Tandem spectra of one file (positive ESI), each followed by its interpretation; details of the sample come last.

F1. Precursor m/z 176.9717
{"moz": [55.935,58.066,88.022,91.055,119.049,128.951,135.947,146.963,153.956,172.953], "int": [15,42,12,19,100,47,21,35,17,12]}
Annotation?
Likely inorganic or metal-containing ion. Estimated probability 0.80. RT 0.2 min.

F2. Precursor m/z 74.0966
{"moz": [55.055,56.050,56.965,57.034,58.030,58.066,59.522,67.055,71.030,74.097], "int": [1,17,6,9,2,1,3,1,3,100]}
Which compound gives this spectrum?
Tentative composition C4H12N+. RT 0.3 min.

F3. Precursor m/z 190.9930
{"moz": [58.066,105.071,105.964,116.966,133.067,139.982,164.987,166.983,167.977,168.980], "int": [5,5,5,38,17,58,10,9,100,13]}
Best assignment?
Likely inorganic or metal-containing ion. Estimated probability 0.80. RT 0.2 min.

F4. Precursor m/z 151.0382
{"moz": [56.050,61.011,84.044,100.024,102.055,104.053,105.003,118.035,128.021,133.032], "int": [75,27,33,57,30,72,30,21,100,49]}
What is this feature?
By mass alone: 102.055 C4H8NO2+. RT 0.3 min.

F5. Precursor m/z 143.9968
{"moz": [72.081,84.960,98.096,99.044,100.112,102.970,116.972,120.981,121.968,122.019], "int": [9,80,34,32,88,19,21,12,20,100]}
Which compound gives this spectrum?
Likely inorganic or metal-containing ion. This scan alone may not settle the call. Estimated probability 0.77. RT 0.2 min.

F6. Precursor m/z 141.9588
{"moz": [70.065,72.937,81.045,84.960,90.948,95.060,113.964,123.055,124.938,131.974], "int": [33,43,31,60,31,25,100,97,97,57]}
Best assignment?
Likely iron adduct ion: FeC3H4NO2+. Estimated probability 0.97. RT 0.3 min.

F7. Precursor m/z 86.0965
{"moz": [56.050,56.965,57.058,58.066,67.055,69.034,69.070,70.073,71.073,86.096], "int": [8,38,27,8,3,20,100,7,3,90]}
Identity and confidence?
Likely formula C5H11N ([M+H]+, ion C5H12N+). Estimated probability 0.79. RT 0.3 min.
Chance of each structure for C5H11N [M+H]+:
  0.05 pentan-2-imine, CCCC(C)=N
  0.05 Piperidine, C1CCNCC1
  0.03 2-methylbutan-1-imine, CCC(C)C=N
  0.87 something else
Peaks:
  56.050 = C3H6N+ (loss of C2H6)
  58.066 = C3H8N+ (loss of C2H4)
  69.070 = C5H9+ (loss of NH3)
  86.096 = C5H12N+ precursor

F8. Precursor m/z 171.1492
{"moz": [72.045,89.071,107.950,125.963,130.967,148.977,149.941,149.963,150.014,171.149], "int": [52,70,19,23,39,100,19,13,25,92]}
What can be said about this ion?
Tentative composition C9H19N2O+. Some main peaks are unassigned, so the spectrum may be mixed. RT 0.2 min.

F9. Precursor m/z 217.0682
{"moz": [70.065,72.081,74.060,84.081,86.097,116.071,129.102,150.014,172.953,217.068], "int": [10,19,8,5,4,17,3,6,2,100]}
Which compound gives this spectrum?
By mass alone: 74.060 C3H8NO+, 70.065 C4H8N+. Often a marker: 70.065 (proline immonium); isomers are possible. RT 0.3 min.

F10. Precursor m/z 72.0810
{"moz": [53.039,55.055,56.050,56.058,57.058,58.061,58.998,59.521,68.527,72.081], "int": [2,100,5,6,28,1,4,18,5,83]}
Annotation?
The ion is C4H10N+. May be an in-source fragment. Estimated probability 1.00. RT 0.3 min.
Peaks:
  55.055 = C4H7+ (loss of NH3)
  56.050 = C3H6N+ (loss of CH4)
  72.081 = C4H10N+ precursor

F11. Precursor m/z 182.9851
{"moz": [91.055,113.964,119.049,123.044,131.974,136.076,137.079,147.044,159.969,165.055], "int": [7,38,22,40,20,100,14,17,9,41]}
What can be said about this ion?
Likely iron adduct ion: FeC5H7N2O2+. This scan alone may not settle the call. Estimated probability 0.76. RT 0.3 min.

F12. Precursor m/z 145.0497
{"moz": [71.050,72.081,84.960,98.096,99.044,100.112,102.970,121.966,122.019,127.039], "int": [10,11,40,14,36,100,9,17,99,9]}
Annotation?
The ion is C6H9O4+. Some main peaks are unassigned, so the spectrum may be mixed. RT 0.2 min.

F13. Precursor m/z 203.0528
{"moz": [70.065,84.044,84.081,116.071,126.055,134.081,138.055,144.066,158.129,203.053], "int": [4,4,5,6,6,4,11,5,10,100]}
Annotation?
By mass alone: 84.044 C4H6NO+. Often a marker: 84.044 (glutamate or glutamine fragment); isomers are possible. RT 0.3 min.

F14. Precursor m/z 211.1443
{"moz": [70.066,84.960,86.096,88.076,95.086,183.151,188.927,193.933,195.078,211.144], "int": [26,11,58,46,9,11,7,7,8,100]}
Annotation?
Tentatively Cyclo(proline-leucine), CC(C)CC1NC(=O)C2CCCN2C1=O or a related isomer (C11H18N2O2, [M+H]+). Likely class: Carboxylic acids and derivatives. Estimated probability 0.52. RT 0.3 min.
Chance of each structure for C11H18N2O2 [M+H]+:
  0.31 Cyclo(proline-leucine), CC(C)CC1NC(=O)C2CCCN2C1=O
  0.04 CC(C)CC1C(=O)NC2CCCN2C1=O
  0.65 something else
Peaks:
  70.066 = C4H8N+
  86.096 = C5H12N+
  88.076 = C4H10NO+
  95.086 = C7H11+
  211.144 = C11H19N2O2+ precursor

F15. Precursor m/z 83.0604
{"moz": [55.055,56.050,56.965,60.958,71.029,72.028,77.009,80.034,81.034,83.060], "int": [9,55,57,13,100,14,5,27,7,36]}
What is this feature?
The ion is C4H7N2+. This scan alone may not settle the call. Some main peaks are unassigned, so the spectrum may be mixed. RT 0.2 min.

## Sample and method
Sample origin: Mus musculus
MS platform: Q-Exactive
Preparation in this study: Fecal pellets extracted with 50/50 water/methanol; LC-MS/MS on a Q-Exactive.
Genotype: LDLR knockout
Setting: In chamber
Material: feces
Latitude and longitude as deposited: 32.84 N, 117.26 W
Cage: 5
Dose: 6 weeks
Time: collection 6
Extract: 50/50 water/methanol
Medium: high-fat diet
Treatment: intermittent hypoxia (IHH)
Title: Mouse Fecal Metabolites
Repository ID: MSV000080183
